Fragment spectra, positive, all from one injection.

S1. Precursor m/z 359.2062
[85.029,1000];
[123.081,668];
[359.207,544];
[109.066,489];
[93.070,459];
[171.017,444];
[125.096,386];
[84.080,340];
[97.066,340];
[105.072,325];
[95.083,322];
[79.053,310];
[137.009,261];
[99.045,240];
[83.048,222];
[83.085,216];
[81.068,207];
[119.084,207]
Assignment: Low-mass fragments fit 109.066 C7H9O+, 97.066 C6H9O+, 93.070 C7H9+, 85.029 C4H5O2+, 84.080 C5H10N+, 83.085 C6H11+. Commonly read as 84.080 (lysine or pipecolate immonium), though other structures fit. No formula scored well. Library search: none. Observed at 2.5 min.

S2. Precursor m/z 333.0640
[137.045,1000] C5H5N4O+;
[333.066,838] C12H14N4NaO4S+ (precursor);
[85.028,321] C4H5O2+;
[97.067,204];
[331.211,184];
[110.034,166];
[81.069,157];
[111.044,149] C6H7O2+;
[91.055,147] C7H7+;
[123.084,133];
[194.942,130];
[206.095,130];
[166.948,125];
[205.088,117];
[107.088,96];
[226.107,96];
[135.110,93];
[184.958,93]
Assignment: Tentatively Sulfadimethoxine, COc1cc(NS(=O)(=O)c2ccc(N)cc2)nc(OC)n1 or a related isomer (C12H14N4O4S, [M+Na]+). This ion alone may not settle the call. Observed at 2.4 min.

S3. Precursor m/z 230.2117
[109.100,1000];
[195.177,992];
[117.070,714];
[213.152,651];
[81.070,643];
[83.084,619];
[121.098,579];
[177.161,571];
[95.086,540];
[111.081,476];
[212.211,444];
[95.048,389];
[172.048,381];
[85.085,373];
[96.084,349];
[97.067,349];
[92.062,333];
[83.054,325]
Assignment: Ion formula probably C13H28NO2+. Much of the strong signal is not assigned to this ion. Observed at 2.5 min.

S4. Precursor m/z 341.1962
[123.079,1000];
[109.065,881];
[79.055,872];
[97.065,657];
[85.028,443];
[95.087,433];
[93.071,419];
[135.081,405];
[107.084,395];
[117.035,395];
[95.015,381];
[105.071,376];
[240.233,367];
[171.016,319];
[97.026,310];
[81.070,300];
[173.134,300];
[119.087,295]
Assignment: Low-mass fragments fit 95.087 C7H11+, 93.071 C7H9+, 85.028 C4H5O2+, 81.070 C6H9+, 79.055 C6H7+. No formula scored well. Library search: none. Observed at 2.6 min.

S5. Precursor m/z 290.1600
[137.046,1000] C4H9O5+;
[123.079,331] C8H11O+;
[109.063,277];
[121.102,263] C9H13+;
[97.065,260] C6H9O+;
[85.029,241] C4H5O2+;
[136.062,235];
[79.055,221] C6H7+;
[111.044,221] C6H7O2+;
[93.069,219] C7H9+;
[95.086,219] C7H11+;
[136.046,193];
[84.080,174] C5H10N+;
[169.089,168];
[133.052,162];
[246.188,146];
[129.100,143];
[189.091,143] C12H13O2+
Assignment: Ion formula probably C13H24NO6+. This scan alone may not settle the call. Observed at 2.3 min.

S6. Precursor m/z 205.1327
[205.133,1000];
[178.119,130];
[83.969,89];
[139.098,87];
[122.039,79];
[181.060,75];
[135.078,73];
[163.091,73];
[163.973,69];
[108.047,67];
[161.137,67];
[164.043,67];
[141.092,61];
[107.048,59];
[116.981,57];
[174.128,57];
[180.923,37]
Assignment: Ion formula probably C12H17N2O+. This scan alone may not settle the call. Observed at 2.5 min.

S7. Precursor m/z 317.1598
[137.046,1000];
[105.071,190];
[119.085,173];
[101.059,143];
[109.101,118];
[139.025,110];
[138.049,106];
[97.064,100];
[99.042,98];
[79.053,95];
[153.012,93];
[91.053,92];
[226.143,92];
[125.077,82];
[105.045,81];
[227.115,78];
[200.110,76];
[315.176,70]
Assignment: Low-mass fragments fit 119.085 C9H11+. Tentative formulas, best first: C16H21N4O3+ 0.18. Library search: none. Observed at 2.5 min.

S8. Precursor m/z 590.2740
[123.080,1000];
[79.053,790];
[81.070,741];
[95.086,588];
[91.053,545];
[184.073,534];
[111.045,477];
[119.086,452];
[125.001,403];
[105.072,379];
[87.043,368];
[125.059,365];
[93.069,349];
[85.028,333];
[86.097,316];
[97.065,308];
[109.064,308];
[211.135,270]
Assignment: Low-mass fragments fit 119.086 C9H11+, 95.086 C7H11+, 87.043 C4H7O2+, 86.097 C5H12N+, 85.028 C4H5O2+, 81.070 C6H9+. No formula scored well. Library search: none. Observed at 2.6 min.

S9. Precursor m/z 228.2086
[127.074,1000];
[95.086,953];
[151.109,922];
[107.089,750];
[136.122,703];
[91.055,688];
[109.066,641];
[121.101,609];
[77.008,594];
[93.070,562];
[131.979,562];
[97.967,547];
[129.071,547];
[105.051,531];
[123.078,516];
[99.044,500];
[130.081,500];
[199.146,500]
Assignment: Low-mass fragments fit 95.086 C7H11+. No formula scored well. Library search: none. Observed at 2.5 min.

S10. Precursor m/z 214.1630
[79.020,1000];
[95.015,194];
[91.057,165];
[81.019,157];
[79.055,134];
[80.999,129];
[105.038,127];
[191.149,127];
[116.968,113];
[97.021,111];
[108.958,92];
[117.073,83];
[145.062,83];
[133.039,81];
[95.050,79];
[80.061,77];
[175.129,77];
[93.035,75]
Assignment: No formula scored well. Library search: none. Observed at 2.6 min.

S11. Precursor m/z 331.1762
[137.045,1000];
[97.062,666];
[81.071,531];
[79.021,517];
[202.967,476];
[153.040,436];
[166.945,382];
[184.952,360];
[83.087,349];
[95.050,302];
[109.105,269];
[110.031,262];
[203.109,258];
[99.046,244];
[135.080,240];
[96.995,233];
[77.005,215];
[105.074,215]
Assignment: Ion formula probably C16H27O7+. This ion alone may not settle the call. Much of the strong signal is not assigned to this ion. Observed at 2.5 min.

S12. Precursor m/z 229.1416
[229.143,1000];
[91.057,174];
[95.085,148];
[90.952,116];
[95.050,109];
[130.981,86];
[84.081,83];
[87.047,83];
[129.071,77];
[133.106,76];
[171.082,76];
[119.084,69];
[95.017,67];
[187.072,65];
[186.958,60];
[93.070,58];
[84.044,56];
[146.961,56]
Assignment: Low-mass fragments fit 95.085 C7H11+, 84.081 C5H10N+. Commonly read as 84.081 (lysine or pipecolate immonium), though other structures fit. No formula scored well. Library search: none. Observed at 2.3 min.

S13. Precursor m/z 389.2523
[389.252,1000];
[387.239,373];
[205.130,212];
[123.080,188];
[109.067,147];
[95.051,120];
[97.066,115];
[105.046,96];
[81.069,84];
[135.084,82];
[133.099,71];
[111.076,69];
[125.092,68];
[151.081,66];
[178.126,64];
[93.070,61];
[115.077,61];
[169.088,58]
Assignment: Low-mass fragments fit 115.077 C6H11O2+, 97.066 C6H9O+, 93.070 C7H9+. No formula scored well. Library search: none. Observed at 2.5 min.

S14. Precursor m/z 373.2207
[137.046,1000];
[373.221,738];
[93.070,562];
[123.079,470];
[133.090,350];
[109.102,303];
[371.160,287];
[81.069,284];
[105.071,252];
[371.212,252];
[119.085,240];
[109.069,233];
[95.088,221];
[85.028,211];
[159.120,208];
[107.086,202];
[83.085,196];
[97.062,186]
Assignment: Ion formula probably C19H33O7+. This scan alone may not settle the call. Observed at 2.6 min.

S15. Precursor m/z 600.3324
[184.074,1000];
[86.096,348] C5H12N+;
[125.000,326];
[104.106,112] C5H14NO+;
[97.065,48] C6H9O+;
[123.081,40] C8H11O+;
[185.080,40];
[79.056,33];
[98.985,32];
[81.070,30];
[87.099,25];
[95.086,24];
[166.059,21]
Assignment: Ion formula C30H51NO9P+; adduct and structure open. Class: Glycerophospholipids. Observed at 2.6 min.

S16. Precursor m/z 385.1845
[85.029,1000] C4H5O2+;
[229.110,635];
[123.081,467] C8H11O+;
[79.054,322] C6H7+;
[97.063,267] C4H10NaO+;
[230.109,256];
[81.070,250] C6H9+;
[123.053,193];
[106.069,184];
[255.120,181];
[95.086,179] C7H11+;
[135.079,172] C9H11O+;
[109.066,167] C7H9O+;
[109.102,167] C8H13+;
[125.060,151] C7H9O2+;
[231.123,151] C11H19O5+;
[209.101,129] C8H17O6+;
[91.054,122] C7H7+
Assignment: Ion formula probably C17H30NaO8+. This ion alone may not settle the call. Observed at 2.6 min.

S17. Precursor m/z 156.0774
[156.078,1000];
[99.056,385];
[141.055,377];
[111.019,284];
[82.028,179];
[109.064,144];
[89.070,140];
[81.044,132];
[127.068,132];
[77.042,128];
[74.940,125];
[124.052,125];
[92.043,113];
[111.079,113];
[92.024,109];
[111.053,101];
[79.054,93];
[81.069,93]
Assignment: Ion C6H10N3O2+, likely [M+H]+ of C6H9N3O2; structure open. Observed at 2.4 min.

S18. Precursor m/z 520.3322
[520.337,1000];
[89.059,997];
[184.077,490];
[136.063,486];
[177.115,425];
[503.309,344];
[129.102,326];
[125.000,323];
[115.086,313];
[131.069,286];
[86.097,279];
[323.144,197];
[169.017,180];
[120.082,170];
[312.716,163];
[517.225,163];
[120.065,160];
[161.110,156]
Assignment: Low-mass fragments fit 120.082 C8H10N+, 120.065 C4H10NO3+, 115.086 C5H11N2O+, 89.059 C4H9O2+, 86.097 C5H12N+. Commonly read as 120.082 (phenylalanine immonium), 89.059 (polyethylene glycol unit), 86.097 (leucine or isoleucine immonium), though other structures fit. No formula scored well. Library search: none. Observed at 2.3 min.

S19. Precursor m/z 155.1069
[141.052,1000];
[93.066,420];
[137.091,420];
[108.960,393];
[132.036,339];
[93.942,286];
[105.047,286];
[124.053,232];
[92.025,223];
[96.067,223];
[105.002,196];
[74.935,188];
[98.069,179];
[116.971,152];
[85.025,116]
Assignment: Ion formula C9H15O2+; adduct and structure open. This scan alone may not settle the call. Much of the strong signal is not assigned to this ion. Observed at 2.4 min.

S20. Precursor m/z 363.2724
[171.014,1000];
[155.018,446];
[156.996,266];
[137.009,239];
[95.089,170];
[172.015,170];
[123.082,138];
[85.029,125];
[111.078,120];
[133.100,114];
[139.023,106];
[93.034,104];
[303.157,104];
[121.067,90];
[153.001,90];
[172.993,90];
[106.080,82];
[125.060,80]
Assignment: Low-mass fragments fit 93.034 C6H5O+, 85.029 C4H5O2+. No formula scored well. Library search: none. Observed at 2.6 min.

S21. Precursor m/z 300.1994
[93.070,1000] C7H9+;
[79.053,827] C6H7+;
[81.070,801] C6H9+;
[91.054,526] C7H7+;
[95.048,379] C6H7O+;
[105.046,369];
[83.048,366] C5H7O+;
[105.068,307];
[80.055,265];
[107.086,235] C8H11+;
[96.056,225];
[122.105,225];
[111.045,199] C6H7O2+;
[119.086,190] C9H11+;
[93.960,177];
[155.066,163];
[85.010,154] C4H5S+;
[145.103,154] C8H17S+
Assignment: Ion formula probably C16H30NO2S+. This scan alone may not settle the call. Observed at 2.6 min.

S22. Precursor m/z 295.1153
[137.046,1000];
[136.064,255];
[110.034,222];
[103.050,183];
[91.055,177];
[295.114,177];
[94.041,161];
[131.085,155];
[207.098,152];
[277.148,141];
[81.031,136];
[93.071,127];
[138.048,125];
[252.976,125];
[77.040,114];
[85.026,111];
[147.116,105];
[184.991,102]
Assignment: Ion formula probably C13H20NaO6+. This ion alone may not settle the call. Observed at 2.3 min.

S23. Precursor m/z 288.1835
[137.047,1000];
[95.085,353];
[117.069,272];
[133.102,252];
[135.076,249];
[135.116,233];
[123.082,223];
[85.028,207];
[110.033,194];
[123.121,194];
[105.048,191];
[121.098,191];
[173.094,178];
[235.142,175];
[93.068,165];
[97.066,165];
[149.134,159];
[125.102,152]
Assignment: Low-mass fragments fit 123.082 C8H11O+, 97.066 C6H9O+, 85.028 C4H5O2+. No formula scored well. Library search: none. Observed at 2.4 min.

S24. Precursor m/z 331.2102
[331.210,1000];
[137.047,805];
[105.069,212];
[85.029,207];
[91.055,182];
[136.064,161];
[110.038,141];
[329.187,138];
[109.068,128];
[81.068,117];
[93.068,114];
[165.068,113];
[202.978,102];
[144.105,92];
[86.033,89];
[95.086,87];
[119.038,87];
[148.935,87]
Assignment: Ion formula probably C17H31O6+. This spectrum alone may not be enough to confirm it. Observed at 2.4 min.

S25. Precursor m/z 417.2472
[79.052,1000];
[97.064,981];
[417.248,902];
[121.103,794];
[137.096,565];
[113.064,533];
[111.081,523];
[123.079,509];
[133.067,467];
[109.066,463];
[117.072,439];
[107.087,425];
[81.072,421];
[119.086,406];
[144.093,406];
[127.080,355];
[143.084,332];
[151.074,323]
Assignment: Ion formula probably C21H37O8+. Observed at 2.6 min.

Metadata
Organism or sample type: Mus musculus
MS platform: maXis
Preparation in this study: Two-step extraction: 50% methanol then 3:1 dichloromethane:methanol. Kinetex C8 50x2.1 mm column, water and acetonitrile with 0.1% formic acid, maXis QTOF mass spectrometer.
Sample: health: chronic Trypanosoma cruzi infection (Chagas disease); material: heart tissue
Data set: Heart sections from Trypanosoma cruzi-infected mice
